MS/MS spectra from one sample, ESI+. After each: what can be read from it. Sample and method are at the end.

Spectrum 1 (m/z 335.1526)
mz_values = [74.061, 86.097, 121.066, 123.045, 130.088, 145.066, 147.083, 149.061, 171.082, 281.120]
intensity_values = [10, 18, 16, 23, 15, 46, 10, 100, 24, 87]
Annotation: Neutral losses: 3 H2O to 281.120. Low-mass fragments fit 86.097 C5H12N+, 74.061 C3H8NO+. Retention time: 208 s.

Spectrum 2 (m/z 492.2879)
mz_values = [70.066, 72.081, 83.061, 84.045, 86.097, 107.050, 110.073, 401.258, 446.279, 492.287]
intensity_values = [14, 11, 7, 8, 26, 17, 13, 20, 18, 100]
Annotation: Low-mass fragments fit 72.081 C4H10N+, 70.066 C4H8N+. Retention time: 208 s.

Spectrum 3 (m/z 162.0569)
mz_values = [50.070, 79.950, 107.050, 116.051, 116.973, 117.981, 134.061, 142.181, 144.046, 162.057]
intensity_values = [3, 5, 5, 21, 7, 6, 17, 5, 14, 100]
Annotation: Neutral losses: H2O to 144.046, CO to 134.061, CH2O2 to 116.051. Retention time: 209 s.

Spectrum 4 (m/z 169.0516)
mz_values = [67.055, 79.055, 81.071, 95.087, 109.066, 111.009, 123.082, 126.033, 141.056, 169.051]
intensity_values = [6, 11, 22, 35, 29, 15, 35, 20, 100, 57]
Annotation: Neutral losses: CO to 141.056. Low-mass fragments fit 81.071 C6H9+, 79.055 C6H7+, 67.055 C5H7+. Retention time: 209 s.

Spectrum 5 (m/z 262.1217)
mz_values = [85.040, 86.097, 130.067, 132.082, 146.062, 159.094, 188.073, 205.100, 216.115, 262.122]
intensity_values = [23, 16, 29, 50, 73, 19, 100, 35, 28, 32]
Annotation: Neutral losses: CH2O2 to 216.115. Retention time: 209 s.

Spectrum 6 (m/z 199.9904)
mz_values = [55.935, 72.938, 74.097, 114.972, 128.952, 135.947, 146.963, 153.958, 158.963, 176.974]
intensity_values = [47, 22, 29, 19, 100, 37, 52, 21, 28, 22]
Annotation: Likely inorganic or metal-containing ion. (p = 0.80). Retention time: 210 s.

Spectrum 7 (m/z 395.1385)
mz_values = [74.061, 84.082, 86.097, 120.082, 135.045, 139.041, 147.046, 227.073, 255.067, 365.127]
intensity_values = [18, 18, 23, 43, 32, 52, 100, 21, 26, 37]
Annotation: Neutral losses: CH2O to 365.127. Low-mass fragments fit 74.061 C3H8NO+. Retention time: 210 s.

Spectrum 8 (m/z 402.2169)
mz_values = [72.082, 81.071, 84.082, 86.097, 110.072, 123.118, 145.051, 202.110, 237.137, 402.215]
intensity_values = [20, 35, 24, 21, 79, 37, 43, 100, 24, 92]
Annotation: Low-mass fragments fit 72.082 C4H10N+. Retention time: 212 s.

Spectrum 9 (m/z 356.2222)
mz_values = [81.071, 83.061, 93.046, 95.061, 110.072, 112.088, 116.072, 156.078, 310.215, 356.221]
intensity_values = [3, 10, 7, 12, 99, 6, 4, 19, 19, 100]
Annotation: Neutral losses: CH2O2 to 310.215. Low-mass fragments fit 83.061 C4H7N2+. Retention time: 212 s.

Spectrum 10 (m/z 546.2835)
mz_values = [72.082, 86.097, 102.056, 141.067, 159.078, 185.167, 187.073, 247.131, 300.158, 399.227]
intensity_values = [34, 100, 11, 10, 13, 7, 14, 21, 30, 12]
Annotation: Low-mass fragments fit 72.082 C4H10N+. Retention time: 212 s.

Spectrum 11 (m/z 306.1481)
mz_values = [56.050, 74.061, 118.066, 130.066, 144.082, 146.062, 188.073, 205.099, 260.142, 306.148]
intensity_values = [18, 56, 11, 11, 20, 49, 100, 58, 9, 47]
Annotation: Composition C12H24N3O4S+; not identified further. This scan alone may not settle the call. Retention time: 213 s.

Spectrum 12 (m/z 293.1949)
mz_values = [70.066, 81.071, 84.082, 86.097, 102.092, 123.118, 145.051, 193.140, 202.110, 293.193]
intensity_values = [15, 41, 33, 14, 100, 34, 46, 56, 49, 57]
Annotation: Low-mass fragments fit 70.066 C4H8N+. Retention time: 213 s.

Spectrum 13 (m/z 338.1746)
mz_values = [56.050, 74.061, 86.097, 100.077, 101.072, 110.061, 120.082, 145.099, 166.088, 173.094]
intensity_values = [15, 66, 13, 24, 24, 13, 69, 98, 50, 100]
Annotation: Tentative composition C13H28N3O5S+. This ion alone may not settle the call. Retention time: 213 s.

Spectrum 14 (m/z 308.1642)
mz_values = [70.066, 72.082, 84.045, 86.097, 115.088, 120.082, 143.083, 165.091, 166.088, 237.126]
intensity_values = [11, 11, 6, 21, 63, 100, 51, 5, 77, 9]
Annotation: Tentative composition C20H22NO2+. This ion alone may not settle the call. Some main peaks are unassigned, so the spectrum may be mixed. Retention time: 214 s.

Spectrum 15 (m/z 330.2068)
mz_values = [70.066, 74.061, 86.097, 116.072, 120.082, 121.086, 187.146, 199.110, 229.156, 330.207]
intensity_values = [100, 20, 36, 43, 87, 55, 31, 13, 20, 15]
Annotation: Tentative composition C20H28NO3+. (p = 0.73). Retention time: 215 s.
Assigned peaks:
- 330.207 precursor
- 121.086 C5H13O3+
- 86.097 C5H12N+
- 74.061 C3H8NO+
- 70.066 C4H8N+

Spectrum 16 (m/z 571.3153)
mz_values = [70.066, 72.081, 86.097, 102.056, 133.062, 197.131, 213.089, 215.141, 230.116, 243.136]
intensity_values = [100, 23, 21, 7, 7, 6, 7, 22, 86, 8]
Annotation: Low-mass fragments fit 72.081 C4H10N+, 70.066 C4H8N+. Retention time: 217 s.

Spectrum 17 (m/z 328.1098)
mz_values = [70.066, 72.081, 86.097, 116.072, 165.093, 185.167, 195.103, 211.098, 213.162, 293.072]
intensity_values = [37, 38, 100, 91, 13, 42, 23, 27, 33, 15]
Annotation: Neutral losses: H2O + NH3 to 293.072. Low-mass fragments fit 72.081 C4H10N+. Retention time: 218 s.

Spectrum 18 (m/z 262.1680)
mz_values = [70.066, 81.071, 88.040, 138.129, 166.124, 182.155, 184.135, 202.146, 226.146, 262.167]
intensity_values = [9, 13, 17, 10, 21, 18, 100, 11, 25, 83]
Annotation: Neutral losses: 2 H2O to 226.146, C2H4O2 to 202.146. Low-mass fragments fit 81.071 C6H9+, 70.066 C4H8N+. Retention time: 218 s.

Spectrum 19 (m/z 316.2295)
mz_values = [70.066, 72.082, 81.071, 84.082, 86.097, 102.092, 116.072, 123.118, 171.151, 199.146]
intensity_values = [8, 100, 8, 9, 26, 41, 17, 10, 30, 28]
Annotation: Low-mass fragments fit 84.082 C5H10N+, 81.071 C6H9+, 72.082 C4H10N+, 70.066 C4H8N+. Retention time: 218 s.

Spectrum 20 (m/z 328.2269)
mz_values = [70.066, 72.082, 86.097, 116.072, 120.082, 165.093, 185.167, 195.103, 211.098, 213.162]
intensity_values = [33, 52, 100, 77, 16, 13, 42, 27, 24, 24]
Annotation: Low-mass fragments fit 72.082 C4H10N+, 70.066 C4H8N+. Retention time: 219 s.

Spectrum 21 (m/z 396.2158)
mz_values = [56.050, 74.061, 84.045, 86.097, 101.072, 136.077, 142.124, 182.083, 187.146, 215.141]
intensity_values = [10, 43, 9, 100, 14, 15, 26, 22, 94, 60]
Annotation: Low-mass fragments fit 56.050 C3H6N+. Retention time: 219 s.

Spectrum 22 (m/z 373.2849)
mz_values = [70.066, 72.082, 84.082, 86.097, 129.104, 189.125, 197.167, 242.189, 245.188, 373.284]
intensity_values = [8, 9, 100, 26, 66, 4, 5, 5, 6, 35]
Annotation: Low-mass fragments fit 72.082 C4H10N+, 70.066 C4H8N+. Retention time: 219 s.

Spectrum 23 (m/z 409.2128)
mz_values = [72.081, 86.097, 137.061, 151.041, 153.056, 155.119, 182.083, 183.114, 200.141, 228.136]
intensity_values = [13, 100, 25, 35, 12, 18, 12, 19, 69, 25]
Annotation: Low-mass fragments fit 86.097 C5H12N+, 72.081 C4H10N+. Retention time: 219 s.

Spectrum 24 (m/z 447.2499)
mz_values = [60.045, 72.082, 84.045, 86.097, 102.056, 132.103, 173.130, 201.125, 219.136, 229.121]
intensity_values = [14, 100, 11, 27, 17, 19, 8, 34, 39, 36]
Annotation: Low-mass fragments fit 72.082 C4H10N+, 60.045 C2H6NO+. Retention time: 220 s.

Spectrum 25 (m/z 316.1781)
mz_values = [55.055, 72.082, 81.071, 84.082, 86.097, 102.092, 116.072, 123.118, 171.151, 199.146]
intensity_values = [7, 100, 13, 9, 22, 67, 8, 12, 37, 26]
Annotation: Low-mass fragments fit 81.071 C6H9+, 72.082 C4H10N+, 55.055 C4H7+. Retention time: 220 s.

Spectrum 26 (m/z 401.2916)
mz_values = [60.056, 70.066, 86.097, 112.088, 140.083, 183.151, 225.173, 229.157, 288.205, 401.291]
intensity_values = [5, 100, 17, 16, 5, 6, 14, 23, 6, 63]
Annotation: Low-mass fragments fit 86.097 C5H12N+, 70.066 C4H8N+. Tentative formulas, best first: C23H37N4O2+ (73% of fragment height). Retention time: 221 s.

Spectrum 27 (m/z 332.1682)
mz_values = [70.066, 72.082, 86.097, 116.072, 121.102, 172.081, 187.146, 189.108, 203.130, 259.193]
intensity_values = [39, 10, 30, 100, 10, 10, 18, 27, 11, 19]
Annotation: Low-mass fragments fit 70.066 C4H8N+. Retention time: 221 s.

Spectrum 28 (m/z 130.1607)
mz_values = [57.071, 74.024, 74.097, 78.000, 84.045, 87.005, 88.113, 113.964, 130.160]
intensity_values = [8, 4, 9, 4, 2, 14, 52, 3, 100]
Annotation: Neutral losses: C3H6 to 88.113, C4H8 to 74.097. Low-mass fragments fit 74.097 C4H12N+. Retention time: 221 s.

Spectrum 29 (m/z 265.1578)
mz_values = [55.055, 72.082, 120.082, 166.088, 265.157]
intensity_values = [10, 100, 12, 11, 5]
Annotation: Tentative composition C11H25N2O3S+. (p = 0.57). Retention time: 221 s.
Assigned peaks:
- 265.157 precursor
- 72.082 C4H10N+
- 55.055 C4H7+

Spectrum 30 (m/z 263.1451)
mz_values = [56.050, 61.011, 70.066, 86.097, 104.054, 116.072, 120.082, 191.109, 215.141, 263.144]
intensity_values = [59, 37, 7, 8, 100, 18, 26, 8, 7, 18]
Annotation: Tentative composition C8H19N6O4+. The call may need more than this one scan. Some main peaks are unassigned, so the spectrum may be mixed. Retention time: 222 s.

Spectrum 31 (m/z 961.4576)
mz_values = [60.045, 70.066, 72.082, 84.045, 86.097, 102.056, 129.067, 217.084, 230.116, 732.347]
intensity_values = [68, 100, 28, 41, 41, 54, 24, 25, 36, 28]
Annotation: Low-mass fragments fit 70.066 C4H8N+. Retention time: 222 s.

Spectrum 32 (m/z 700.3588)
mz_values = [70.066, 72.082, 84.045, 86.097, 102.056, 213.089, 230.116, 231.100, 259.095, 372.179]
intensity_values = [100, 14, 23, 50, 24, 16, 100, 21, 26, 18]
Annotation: Low-mass fragments fit 72.082 C4H10N+, 70.066 C4H8N+. Retention time: 222 s.

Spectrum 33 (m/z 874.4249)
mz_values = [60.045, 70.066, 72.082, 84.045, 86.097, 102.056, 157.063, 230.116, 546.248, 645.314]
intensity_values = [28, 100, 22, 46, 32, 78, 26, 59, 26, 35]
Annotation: Low-mass fragments fit 72.082 C4H10N+, 70.066 C4H8N+, 60.045 C2H6NO+. Retention time: 223 s.

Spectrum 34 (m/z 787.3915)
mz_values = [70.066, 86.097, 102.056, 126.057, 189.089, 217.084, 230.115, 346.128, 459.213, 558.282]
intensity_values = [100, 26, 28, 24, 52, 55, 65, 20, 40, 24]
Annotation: Low-mass fragments fit 70.066 C4H8N+. Retention time: 223 s.

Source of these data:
Organism or sample type: Mus musculus
MS platform: Q Exactive
Project: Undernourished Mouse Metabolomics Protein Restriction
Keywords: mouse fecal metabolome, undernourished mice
